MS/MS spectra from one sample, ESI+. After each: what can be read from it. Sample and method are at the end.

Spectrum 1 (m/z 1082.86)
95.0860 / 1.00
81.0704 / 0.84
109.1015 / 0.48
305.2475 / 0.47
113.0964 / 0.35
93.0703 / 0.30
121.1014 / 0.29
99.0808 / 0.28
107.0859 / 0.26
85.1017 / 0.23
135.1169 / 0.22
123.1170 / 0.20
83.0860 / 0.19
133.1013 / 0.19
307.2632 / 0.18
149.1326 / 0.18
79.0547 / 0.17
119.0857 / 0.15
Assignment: Small ions: 149.1326 C11H17+, 133.1013 C10H13+, 119.0857 C9H11+, 113.0964 C7H13O+, 109.1015 C8H13+, 107.0859 C8H11+, 99.0808 C6H11O+, 95.0860 C7H11+, 93.0703 C7H9+, 85.1017 C6H13+, 83.0860 C6H11+, 81.0704 C6H9+, 79.0547 C6H7+. Eluted at 9.0 min.

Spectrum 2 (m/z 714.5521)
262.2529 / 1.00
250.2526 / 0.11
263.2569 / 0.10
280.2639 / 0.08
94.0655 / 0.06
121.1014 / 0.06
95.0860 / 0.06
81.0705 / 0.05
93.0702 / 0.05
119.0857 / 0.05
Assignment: Small ions: 95.0860 C7H11+, 94.0655 C6H8N+, 81.0705 C6H9+. Eluted at 9.0 min.

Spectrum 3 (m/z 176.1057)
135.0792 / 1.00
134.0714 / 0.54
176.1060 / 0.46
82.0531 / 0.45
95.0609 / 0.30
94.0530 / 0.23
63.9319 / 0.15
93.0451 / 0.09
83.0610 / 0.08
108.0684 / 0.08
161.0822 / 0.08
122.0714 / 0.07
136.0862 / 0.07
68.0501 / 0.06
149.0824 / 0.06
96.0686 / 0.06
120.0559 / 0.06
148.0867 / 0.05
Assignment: Small ions: 161.0822 C8H9N4+, 149.0824 C7H9N4+, 148.0867 C8H10N3+, 134.0714 C7H8N3+, 122.0714 C6H8N3+, 120.0559 C6H6N3+, 68.0501 C4H6N+. Eluted at 9.1 min.

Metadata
Organism or sample type: Euphorbiaceae
MS platform: Q-Exactive Plus
Preparation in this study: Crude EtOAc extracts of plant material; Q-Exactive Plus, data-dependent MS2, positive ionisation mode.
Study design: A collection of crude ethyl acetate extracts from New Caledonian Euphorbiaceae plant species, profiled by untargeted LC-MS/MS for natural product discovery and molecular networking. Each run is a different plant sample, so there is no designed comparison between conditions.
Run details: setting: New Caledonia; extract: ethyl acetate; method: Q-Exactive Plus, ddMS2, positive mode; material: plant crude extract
Title: New Caledonian Euphorbiaceae part1
Repository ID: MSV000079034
